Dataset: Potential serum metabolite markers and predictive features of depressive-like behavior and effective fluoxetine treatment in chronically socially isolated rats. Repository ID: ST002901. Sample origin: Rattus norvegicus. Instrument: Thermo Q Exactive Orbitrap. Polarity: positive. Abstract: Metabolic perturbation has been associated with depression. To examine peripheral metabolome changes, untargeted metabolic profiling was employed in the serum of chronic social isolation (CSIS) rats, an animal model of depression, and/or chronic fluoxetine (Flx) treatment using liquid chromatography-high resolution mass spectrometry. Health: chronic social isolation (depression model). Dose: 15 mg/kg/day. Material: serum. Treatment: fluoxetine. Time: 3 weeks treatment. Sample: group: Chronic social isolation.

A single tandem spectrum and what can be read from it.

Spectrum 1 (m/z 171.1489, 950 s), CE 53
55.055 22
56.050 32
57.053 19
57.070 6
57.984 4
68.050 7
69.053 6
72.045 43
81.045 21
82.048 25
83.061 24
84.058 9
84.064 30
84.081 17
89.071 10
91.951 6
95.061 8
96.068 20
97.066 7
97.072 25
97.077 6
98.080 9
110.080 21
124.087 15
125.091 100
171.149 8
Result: The ion is C9H19N2O+. This scan alone may not settle the call. The spectrum may be mixed.
